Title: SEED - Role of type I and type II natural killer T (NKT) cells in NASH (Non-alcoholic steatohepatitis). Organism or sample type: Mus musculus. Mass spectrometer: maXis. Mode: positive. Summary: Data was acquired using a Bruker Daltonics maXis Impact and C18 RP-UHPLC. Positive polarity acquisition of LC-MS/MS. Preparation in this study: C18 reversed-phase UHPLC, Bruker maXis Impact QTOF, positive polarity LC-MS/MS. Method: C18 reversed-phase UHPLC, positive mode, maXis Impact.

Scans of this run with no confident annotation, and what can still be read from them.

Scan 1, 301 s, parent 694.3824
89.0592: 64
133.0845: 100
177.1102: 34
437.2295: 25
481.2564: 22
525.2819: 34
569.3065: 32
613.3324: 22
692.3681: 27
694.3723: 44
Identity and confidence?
Small ions: 89.0592 C4H9O2+.

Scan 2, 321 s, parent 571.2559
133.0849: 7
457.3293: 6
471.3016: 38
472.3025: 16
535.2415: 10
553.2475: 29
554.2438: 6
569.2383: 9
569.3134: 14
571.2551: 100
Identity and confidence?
Losses from the precursor: H2O to 553.2475. Candidate ion formulas, none certain: C32H40KN2O5+, score 0.11.

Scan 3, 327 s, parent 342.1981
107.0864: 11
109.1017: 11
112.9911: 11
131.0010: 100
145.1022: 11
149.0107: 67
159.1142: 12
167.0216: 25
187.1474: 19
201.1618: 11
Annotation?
Small ions: 107.0864 C8H11+.

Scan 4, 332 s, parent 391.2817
133.1010: 30 [C10H13+]
135.1156: 26 [C10H15+]
147.1156: 31 [C11H15+]
159.1162: 75 [C12H15+]
161.1310: 30 [C12H17+]
173.1316: 23 [C13H17+]
199.1481: 26 [C15H19+]
337.2499: 30 [C24H33O+]
355.2607: 100 [C24H35O2+]
356.2639: 26
Identity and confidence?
C24H39O4+; most likely C24H38O4 as [M+H]+. No structure assigned. This scan alone may not settle the call. Estimated probability 0.76.
Chance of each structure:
  CC(CCC(=O)O)C1CCC2C3CC(=O)C4CC(O)CCC4(C)C3CCC12C as [M+H]+: 14%
  3beta,7beta-Dihydroxychol-5-en-24-oic Acid, CC(CCC(=O)O)C1CCC2C3C(O)C=C4CC(O)CCC4(C)C3CCC12C as [M+H]+: 6%
  Muricholic acid, CC(CCC(=O)O)C1CCC2C3C(O)C(O)C4CC(O)CCC4(C)C3CCC12C as [M+H-H2O]+: 4%
  12alpha-hydroxy-3-oxo-5beta-cholan-24-oate, CC(CCC(=O)O)C1CCC2C3CCC4CC(=O)CCC4(C)C3CC(O)C12C as [M+H]+: 3%
  something else: 73%

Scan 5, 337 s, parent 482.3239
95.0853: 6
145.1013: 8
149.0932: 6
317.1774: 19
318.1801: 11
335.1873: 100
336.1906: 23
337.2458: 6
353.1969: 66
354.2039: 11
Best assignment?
Ion formula probably C27H48NO4S+. This scan alone may not settle the call. Some main peaks are unassigned, so the spectrum may be mixed.

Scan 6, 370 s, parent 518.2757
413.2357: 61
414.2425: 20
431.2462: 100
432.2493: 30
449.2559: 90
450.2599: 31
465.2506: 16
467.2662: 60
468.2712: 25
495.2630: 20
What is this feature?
Candidate ion formulas, none certain: C28H40NO8+, score 0.26.

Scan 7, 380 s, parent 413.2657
107.0862: 15 [C8H11+]
119.0860: 68 [C9H11+]
135.0826: 12
145.1030: 6 [C11H13+]
352.8705: 6
355.2643: 7
370.8793: 5
397.3082: 5
411.2487: 20
413.2663: 100 [precursor]
What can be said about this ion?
Ion formula probably C24H38NaO4+. Estimated probability 0.81.
Chance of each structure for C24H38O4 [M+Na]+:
  Apocholic acid, CC(CCC(=O)O)C1CCC2=C3CCC4CC(O)CCC4(C)C3CC(O)C21C: 21%
  7alpha-hydroxy-3-oxo-5beta-cholan-24-oate, CC(CCC(=O)O)C1CCC2C3C(O)CC4CC(=O)CCC4(C)C3CCC12C: 18%
  CC(CCC(=O)O)C1CCC2C3CC(=O)C4CC(O)CCC4(C)C3CCC12C: 13%
  3beta-Hydroxy-11-oxo-5beta-cholan-24-oic Acid, CC(CCC(=O)O)C1CCC2C3CCC4CC(O)CCC4(C)C3C(=O)CC12C: 5%
  something else: 43%

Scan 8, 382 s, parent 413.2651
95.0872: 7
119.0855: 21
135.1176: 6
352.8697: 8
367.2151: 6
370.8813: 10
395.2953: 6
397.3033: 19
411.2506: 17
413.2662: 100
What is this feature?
Ion formula probably C24H38NaO4+. This scan alone may not settle the call.

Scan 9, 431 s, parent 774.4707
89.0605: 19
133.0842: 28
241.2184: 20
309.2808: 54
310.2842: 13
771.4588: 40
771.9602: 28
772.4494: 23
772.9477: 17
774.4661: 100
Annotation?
Small ions: 89.0605 C4H9O2+.

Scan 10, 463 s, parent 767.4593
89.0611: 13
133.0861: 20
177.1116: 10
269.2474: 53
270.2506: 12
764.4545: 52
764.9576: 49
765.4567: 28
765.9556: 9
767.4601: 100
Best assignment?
Small ions: 89.0611 C4H9O2+.

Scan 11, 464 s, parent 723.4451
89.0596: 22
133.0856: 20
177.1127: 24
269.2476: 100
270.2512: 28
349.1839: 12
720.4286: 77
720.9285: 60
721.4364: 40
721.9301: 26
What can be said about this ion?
Small ions: 89.0596 C4H9O2+.

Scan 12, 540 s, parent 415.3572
149.0966: 16 [C10H13O+]
151.0757: 100 [C9H11O2+]
152.0802: 10
165.0888: 5
177.0898: 5 [C11H13O2+]
191.1078: 20 [C12H15O2+]
205.1218: 6 [C13H17O2+]
Annotation?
Ion formula probably C28H47O2+. Likely class: Prenol lipids. Estimated probability 0.87.
Chance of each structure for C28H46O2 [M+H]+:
  CC(C)=CCCC(C)CCCC(C)CCCC1(C)CCc2cc(O)c(C)c(C)c2O1: 28%
  CC(C)=CCCC(C)CCCC(C)CCCC1(C)CCc2c(C)c(O)cc(C)c2O1: 13%
  something else: 59%

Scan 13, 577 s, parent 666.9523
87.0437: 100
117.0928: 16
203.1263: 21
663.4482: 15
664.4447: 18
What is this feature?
Small ions: 117.0928 C6H13O2+, 87.0437 C4H7O2+.

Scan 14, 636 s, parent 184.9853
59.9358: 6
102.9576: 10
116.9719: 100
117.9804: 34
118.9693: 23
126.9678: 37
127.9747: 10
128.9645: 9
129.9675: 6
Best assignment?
Likely inorganic or metal-containing ion. Estimated probability 0.80.

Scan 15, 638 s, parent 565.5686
158.9651: 6
281.2942: 14 [C18H37N2+]
282.2795: 98 [C18H36NO+]
283.2816: 19
299.3028: 20 [C18H39N2O+]
309.3275: 20 [C20H41N2+]
310.3108: 100 [C20H40NO+]
311.3148: 24
327.3360: 28 [C20H43N2O+]
565.5668: 12 [precursor]
Identity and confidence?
Likely N-[2-(hexadecanoylamino)ethyl]octadecanamide, CCCCCCCCCCCCCCCCCC(=O)NCCNC(=O)CCCCCCCCCCCCCCC or a close isomer (C36H72N2O2, [M+H]+). Likely class: Fatty Acyls. Estimated probability 0.73.
Chance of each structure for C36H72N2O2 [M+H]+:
  N-[2-(hexadecanoylamino)ethyl]octadecanamide, CCCCCCCCCCCCCCCCCC(=O)NCCNC(=O)CCCCCCCCCCCCCCC: 73%
  something else: 27%
